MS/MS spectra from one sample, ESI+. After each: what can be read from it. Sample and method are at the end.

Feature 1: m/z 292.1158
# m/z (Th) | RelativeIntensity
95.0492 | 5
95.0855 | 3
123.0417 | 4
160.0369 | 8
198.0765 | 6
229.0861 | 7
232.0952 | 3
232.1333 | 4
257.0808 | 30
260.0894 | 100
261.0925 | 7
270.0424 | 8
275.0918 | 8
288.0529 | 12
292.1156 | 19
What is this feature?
Likely formula C13H19NO5 ([M+Na]+, ion C13H19NNaO5+). (p = 0.90). RT 246 s.
Annotated peaks: 292.1156: C13H19NNaO5+ precursor; 260.0894: C12H15NNaO4+; 198.0765: C9H12NO4+; 160.0369: C7H7NNaO2+; 95.0492: C6H7O+

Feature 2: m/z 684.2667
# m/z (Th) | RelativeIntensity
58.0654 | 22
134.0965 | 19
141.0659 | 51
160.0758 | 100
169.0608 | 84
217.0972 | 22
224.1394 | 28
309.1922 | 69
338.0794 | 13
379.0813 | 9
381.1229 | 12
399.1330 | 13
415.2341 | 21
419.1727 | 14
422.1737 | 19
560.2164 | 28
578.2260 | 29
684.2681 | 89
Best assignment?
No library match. No confident formula. Low-mass fragments fit 169.0608 C7H9N2O3+, 141.0659 C6H9N2O2+, 134.0965 C9H12N+, 58.0654 C3H8N+. RT 249 s.

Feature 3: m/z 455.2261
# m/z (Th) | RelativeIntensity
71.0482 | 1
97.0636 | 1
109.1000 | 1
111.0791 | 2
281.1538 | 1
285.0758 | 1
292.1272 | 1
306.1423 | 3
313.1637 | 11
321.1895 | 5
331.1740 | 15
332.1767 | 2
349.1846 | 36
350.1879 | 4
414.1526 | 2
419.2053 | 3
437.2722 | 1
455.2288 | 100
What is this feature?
Likely formula C22H32N4O5 ([M+Na]+, ion C22H32N4NaO5+). (p = 0.81). RT 254 s.
Annotated peaks: 455.2288: C22H32N4NaO5+ precursor; 349.1846: C15H26N4NaO4+; 331.1740: C15H24N4NaO3+; 321.1895: C14H26N4NaO3+; 313.1637: C15H22N4NaO2+; 306.1423: C13H21N3NaO4+
Chance of each structure for C22H32N4O5 [M+Na]+: CC(C)CC1NC(=O)C(C)N(C)C(=O)CNC(=O)C(C(O)c2ccccc2)N(C)C1=O, p=0.51; not listed, p=0.49

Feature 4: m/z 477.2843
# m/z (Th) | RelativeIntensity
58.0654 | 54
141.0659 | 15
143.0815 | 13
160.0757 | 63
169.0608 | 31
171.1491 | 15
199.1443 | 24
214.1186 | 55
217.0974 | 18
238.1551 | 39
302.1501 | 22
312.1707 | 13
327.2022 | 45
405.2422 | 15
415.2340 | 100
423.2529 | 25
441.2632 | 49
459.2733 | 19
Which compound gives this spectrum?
Best ion formula, uncertain: C27H41O7+. Much of the strong signal is not assigned to this ion. RT 247 s.

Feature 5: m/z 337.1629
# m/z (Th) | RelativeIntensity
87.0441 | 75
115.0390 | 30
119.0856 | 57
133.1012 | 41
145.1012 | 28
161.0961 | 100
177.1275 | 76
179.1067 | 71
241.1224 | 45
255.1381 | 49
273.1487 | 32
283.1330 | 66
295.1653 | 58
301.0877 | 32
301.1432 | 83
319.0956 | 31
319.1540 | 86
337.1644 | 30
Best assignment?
Likely formula C18H24O6 ([M+H]+, ion C18H25O6+). (p = 0.74). RT 247 s.
Annotated peaks: 337.1644: C18H25O6+ precursor; 319.1540: C18H23O5+; 301.1432: C18H21O4+; 283.1330: C18H19O3+; 273.1487: C17H21O3+; 255.1381: C17H19O2+; 241.1224: C16H17O2+; 179.1067: C11H15O2+; 177.1275: C12H17O+; 161.0961: C11H13O+; 145.1012: C11H13+; 133.1012: C10H13+; 119.0856: C9H11+; 115.0390: C5H7O3+; 87.0441: C4H7O2+
Chance of each structure for C18H24O6 [M+H]+: Dihydrotetrodecamycin, CC1OC(=O)C2=C1OC1C(O)C3(O)CCCCC3C(C)(C2=O)C1C, p=0.05; CC(CCC(=O)O)C1=CCC2(C)OC3=C(CC12)C(=O)C(O)CC3O (in silico), p=0.03; not listed, p=0.92

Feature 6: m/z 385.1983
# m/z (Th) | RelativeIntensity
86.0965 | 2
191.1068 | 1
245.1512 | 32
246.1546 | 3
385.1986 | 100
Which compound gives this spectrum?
Likely formula C21H30O5 ([M+Na]+, ion C21H30NaO5+). (p = 0.85). RT 245 s.
Annotated peaks: 385.1986: C21H30NaO5+ precursor; 245.1512: C14H22NaO2+
Chance of each structure for C21H30O5 [M+Na]+: Talarolutin A, CC1CC(=O)C2=C(O1)OC1(C)CCC3C(C)(C)C(O)CC(=O)C3(C)C1C2, p=0.09; CC1CC(=O)C2=C(O1)OC1(C)CCC3(O)C(C)(C)CCC(=O)C3(C)C1C2, p=0.06; not listed, p=0.85

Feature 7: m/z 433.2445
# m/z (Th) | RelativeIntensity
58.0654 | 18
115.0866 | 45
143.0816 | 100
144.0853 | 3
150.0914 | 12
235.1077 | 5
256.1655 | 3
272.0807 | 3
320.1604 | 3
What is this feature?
Tentatively CC(C)CC1NC(=O)C(C)N(C)C(=O)CNC(=O)C(C(O)c2ccccc2)N(C)C1=O or a related isomer (C22H32N4O5, [M+H]+). (p = 0.51). RT 244 s.
Annotated peaks: 235.1077: C12H15N2O3+; 150.0914: C9H12NO+; 143.0816: C6H11N2O2+; 115.0866: C5H11N2O+; 58.0654: C3H8N+
Chance of each structure for C22H32N4O5 [M+H]+: CC(C)CC1NC(=O)C(C)N(C)C(=O)CNC(=O)C(C(O)c2ccccc2)N(C)C1=O, p=0.41; CC(C)CC1NC(=O)CNC(=O)C(C)N(C)C(=O)C(C(O)c2ccccc2)N(C)C1=O, p=0.05; not listed, p=0.54

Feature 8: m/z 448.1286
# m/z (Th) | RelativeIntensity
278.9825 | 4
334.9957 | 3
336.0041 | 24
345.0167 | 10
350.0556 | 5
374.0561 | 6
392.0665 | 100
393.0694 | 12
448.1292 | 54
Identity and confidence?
Likely metal adduct ion. (p = 0.50). RT 250 s.

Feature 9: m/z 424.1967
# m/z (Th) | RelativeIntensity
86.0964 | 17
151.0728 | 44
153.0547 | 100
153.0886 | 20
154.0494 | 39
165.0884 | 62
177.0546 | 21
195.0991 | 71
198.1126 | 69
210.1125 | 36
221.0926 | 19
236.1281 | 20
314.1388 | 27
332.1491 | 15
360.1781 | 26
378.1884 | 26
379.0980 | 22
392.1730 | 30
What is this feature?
Best ion formula, uncertain: C21H30NO8+. (p = 0.77). RT 247 s.
Annotated peaks: 360.1781: C17H28O8+•; 332.1491: C18H22NO5+; 314.1388: C18H20NO4+; 236.1281: C13H18NO3+; 210.1125: C11H16NO3+; 198.1126: C10H16NO3+; 177.0546: C10H9O3+; 154.0494: C7H8NO3+; 153.0547: C8H9O3+; 86.0964: C5H12N+

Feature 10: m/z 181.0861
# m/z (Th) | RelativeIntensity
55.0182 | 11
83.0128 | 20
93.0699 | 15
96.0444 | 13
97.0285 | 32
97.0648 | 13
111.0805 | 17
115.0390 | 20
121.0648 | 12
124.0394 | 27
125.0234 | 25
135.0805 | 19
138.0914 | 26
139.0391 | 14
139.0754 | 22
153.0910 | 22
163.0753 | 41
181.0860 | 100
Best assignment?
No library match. No confident formula. Losses from the precursor: H2O to 163.0753, CO to 153.0910, C2H2O to 139.0754, C4H8 to 125.0234. Low-mass fragments fit 139.0391 C7H7O3+, 135.0805 C9H11O+, 125.0234 C6H5O3+, 124.0394 C6H6NO2+, 121.0648 C8H9O+, 115.0390 C5H7O3+, 111.0805 C7H11O+, 97.0648 C6H9O+, 97.0285 C5H5O2+, 93.0699 C7H9+, 83.0128 C4H3O2+, 55.0182 C3H3O+. RT 245 s.

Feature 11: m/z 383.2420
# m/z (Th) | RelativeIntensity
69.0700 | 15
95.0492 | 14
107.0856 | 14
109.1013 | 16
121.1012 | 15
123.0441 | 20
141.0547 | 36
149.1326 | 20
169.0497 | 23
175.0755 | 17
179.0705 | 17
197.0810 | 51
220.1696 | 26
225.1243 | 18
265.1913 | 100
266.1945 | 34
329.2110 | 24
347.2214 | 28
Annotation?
Best ion formula, uncertain: C21H35O6+. Another ion of the same compound would help confirm this. (p = 0.80). RT 250 s.
Annotated peaks: 347.2214: C21H31O4+; 329.2110: C21H29O3+; 197.0810: C10H13O4+; 179.0705: C10H11O3+; 175.0755: C11H11O2+; 169.0497: C8H9O4+; 149.1326: C11H17+; 141.0547: C7H9O3+; 123.0441: C7H7O2+; 121.1012: C9H13+; 109.1013: C8H13+; 107.0856: C8H11+; 95.0492: C6H7O+; 69.0700: C5H9+

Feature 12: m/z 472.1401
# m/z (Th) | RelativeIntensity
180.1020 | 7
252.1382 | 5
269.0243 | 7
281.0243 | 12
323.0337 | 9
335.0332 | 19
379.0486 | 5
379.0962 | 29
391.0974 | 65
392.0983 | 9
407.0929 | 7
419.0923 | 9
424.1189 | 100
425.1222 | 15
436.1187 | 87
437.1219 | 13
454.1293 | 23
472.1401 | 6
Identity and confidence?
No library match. No confident formula. Losses from the precursor: H2O to 454.1293, 2 H2O to 436.1187. RT 248 s.

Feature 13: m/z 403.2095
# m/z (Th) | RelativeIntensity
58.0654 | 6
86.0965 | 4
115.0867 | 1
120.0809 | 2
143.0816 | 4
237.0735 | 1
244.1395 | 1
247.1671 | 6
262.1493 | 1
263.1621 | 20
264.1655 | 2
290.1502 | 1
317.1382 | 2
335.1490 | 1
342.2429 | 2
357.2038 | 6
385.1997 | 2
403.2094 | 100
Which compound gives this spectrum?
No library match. No confident formula. Losses from the precursor: CH2O2 to 357.2038. Low-mass fragments fit 143.0816 C6H11N2O2+, 120.0809 C8H10N+, 115.0867 C5H11N2O+, 86.0965 C5H12N+, 58.0654 C3H8N+. Often a marker: 86.0965 (leucine or isoleucine immonium); isomers are possible. RT 250 s.

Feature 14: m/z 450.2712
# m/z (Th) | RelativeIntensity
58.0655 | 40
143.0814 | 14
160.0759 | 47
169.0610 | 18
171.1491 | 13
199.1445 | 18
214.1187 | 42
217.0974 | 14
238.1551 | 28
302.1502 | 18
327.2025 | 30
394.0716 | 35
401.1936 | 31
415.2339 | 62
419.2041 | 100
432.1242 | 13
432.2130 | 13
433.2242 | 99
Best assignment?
Best ion formula, uncertain: C22H36N5O5+. (p = 0.84). RT 249 s.
Annotated peaks: 415.2339: C22H31N4O4+; 327.2025: C15H27N4O4+; 302.1502: C16H20N3O3+; 238.1551: C12H20N3O2+; 217.0974: C12H13N2O2+; 214.1187: C9H16N3O3+; 199.1445: C10H19N2O2+; 171.1491: C9H19N2O+; 169.0610: C7H9N2O3+; 160.0759: C10H10NO+; 143.0814: C6H11N2O2+; 58.0655: C3H8N+

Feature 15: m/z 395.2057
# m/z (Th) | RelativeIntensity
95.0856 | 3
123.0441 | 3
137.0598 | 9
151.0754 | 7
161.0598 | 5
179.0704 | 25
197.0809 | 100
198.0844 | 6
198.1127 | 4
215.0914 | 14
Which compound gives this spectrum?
Best ion formula, uncertain: C21H31O7+. The call may need more than this one scan. (p = 0.52). RT 247 s.
Annotated peaks: 215.0914: C10H15O5+; 197.0809: C10H13O4+; 179.0704: C10H11O3+; 161.0598: C10H9O2+; 151.0754: C9H11O2+; 137.0598: C8H9O2+
Chance of each structure for C21H30O7 [M+H]+: Emerone C, Cc1oc(=O)c2c(c1C)OC1(C)C(C2)C(C)C(C)(O)OC1C(O)C(=O)C(C)C, p=0.17; not listed, p=0.83

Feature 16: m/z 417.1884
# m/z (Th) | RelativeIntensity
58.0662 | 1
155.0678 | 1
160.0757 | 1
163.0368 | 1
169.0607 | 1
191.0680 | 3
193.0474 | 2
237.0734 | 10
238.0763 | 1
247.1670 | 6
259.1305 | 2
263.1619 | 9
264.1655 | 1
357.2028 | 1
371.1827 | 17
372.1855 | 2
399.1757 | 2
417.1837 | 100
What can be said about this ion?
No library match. No confident formula. Losses from the precursor: CH2O2 to 371.1827. RT 246 s.

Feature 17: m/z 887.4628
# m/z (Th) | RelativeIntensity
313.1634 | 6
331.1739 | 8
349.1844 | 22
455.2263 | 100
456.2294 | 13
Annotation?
Tentatively CC(C)CC1NC(=O)C(C)N(C)C(=O)CNC(=O)C(C(O)c2ccccc2)N(C)C1=O or a related isomer (C22H32N4O5, [2M+Na]+). Another ion of the same compound would help confirm this. (p = 0.51). RT 248 s.

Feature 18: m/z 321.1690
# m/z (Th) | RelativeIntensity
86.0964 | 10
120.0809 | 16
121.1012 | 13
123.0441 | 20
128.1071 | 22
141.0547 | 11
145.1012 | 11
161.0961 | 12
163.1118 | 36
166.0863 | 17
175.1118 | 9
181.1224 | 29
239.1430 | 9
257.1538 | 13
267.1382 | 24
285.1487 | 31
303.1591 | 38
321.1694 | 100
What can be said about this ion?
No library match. No confident formula. Losses from the precursor: H2O to 303.1591, 2 H2O to 285.1487, 3 H2O to 267.1382, CH2O2 + H2O to 257.1538. Low-mass fragments fit 163.1118 C11H15O+, 145.1012 C11H13+, 141.0547 C7H9O3+, 128.1071 C7H14NO+, 123.0441 C7H7O2+, 121.1012 C9H13+, 120.0809 C8H10N+, 86.0964 C5H12N+. Often a marker: 120.0809 (phenylalanine immonium), 86.0964 (leucine or isoleucine immonium); isomers are possible. RT 250 s.

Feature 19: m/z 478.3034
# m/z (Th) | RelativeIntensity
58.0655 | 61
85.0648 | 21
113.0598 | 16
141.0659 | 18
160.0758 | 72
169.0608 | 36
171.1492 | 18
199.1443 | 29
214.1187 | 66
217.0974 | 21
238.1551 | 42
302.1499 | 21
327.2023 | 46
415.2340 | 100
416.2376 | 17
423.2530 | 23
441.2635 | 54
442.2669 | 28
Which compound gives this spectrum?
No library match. No confident formula. Low-mass fragments fit 171.1492 C9H19N2O+, 169.0608 C7H9N2O3+, 141.0659 C6H9N2O2+, 113.0598 C6H9O2+, 85.0648 C5H9O+, 58.0655 C3H8N+. RT 249 s.

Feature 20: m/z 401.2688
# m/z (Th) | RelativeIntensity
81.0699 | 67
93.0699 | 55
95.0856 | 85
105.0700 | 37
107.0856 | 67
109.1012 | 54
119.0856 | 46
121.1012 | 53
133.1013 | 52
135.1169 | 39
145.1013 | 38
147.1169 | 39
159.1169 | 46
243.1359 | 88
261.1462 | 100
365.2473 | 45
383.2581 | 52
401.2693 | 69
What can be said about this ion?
The ion is C25H37O4+. (p = 1.00). RT 251 s.
Annotated peaks: 401.2693: C25H37O4+ precursor; 383.2581: C25H35O3+; 365.2473: C25H33O2+; 159.1169: C12H15+; 147.1169: C11H15+; 145.1013: C11H13+; 135.1169: C10H15+; 133.1013: C10H13+; 121.1012: C9H13+; 119.0856: C9H11+; 109.1012: C8H13+; 107.0856: C8H11+; 105.0700: C8H9+; 95.0856: C7H11+; 93.0699: C7H9+; 81.0699: C6H9+

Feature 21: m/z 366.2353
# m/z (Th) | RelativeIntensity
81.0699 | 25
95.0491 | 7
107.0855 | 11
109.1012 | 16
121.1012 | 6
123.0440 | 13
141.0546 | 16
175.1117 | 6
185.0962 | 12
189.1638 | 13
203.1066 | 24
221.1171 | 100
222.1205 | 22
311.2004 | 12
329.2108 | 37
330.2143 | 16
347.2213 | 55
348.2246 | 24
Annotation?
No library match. No confident formula. Low-mass fragments fit 141.0546 C7H9O3+, 123.0440 C7H7O2+, 121.1012 C9H13+, 109.1012 C8H13+, 107.0855 C8H11+, 95.0491 C6H7O+, 81.0699 C6H9+. RT 245 s.

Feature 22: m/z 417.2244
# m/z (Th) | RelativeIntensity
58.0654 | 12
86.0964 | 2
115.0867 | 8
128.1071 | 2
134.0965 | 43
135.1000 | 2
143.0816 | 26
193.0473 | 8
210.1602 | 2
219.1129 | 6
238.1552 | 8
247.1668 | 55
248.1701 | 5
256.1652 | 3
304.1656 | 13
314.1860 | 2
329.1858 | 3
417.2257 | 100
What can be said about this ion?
Best ion formula, uncertain: C22H34NaO6+. RT 253 s.

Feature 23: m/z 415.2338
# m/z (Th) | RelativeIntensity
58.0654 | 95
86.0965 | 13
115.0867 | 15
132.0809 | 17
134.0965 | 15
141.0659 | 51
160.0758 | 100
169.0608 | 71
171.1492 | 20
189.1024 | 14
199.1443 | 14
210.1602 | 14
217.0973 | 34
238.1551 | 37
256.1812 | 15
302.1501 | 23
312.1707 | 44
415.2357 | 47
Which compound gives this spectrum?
Tentatively Tentoxin, CC(C)CC1NC(=O)C(C)N(C)C(=O)CNC(=O)C(=Cc2ccccc2)N(C)C1=O or a related isomer (C22H30N4O4, [M+H]+). Class: Carboxylic acids and derivatives. (p = 0.67). RT 248 s.
Annotated peaks: 415.2357: C22H31N4O4+ precursor; 312.1707: C18H22N3O2+; 302.1501: C16H20N3O3+; 256.1812: C16H22N3+; 238.1551: C12H20N3O2+; 217.0973: C12H13N2O2+; 210.1602: C11H20N3O+; 199.1443: C10H19N2O2+; 189.1024: C11H13N2O+; 171.1492: C9H19N2O+; 169.0608: C7H9N2O3+; 160.0758: C10H10NO+; 141.0659: C6H9N2O2+; 134.0965: C9H12N+; 132.0809: C9H10N+; 115.0867: C5H11N2O+; 86.0965: C5H12N+; 58.0654: C3H8N+
Chance of each structure for C22H30N4O4 [M+H]+: Tentoxin, CC(C)CC1NC(=O)C(C)N(C)C(=O)CNC(=O)C(=Cc2ccccc2)N(C)C1=O, p=0.67; not listed, p=0.33

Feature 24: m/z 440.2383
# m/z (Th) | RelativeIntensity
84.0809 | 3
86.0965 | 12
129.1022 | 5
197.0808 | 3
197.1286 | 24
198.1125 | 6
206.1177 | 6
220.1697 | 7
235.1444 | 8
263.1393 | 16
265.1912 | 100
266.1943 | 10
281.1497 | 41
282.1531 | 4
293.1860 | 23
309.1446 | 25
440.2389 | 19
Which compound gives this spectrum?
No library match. Candidate ion formulas, none certain: C21H34N3O7+ (score 0.28, explains 90%). Low-mass fragments fit 86.0965 C5H12N+. RT 248 s.

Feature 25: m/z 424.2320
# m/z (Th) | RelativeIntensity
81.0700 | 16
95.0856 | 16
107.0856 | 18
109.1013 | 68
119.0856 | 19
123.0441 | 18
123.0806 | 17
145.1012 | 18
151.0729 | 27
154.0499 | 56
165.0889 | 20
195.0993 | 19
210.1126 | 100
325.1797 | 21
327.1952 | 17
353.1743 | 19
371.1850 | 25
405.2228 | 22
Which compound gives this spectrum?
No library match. No confident formula. Low-mass fragments fit 154.0499 C7H8NO3+, 145.1012 C11H13+, 123.0806 C8H11O+, 123.0441 C7H7O2+, 119.0856 C9H11+, 109.1013 C8H13+, 107.0856 C8H11+, 95.0856 C7H11+, 81.0700 C6H9+. RT 252 s.

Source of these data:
Organism: Alternaria
MS platform: Q Exactive
Study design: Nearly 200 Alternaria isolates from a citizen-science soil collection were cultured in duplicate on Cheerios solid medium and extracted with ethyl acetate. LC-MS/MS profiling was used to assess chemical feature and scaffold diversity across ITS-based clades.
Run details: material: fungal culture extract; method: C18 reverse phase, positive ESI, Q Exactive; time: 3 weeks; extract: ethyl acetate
Study: Chemical and Genetic Fungal Diversity
Keywords: LCMS, ALTERNARIA
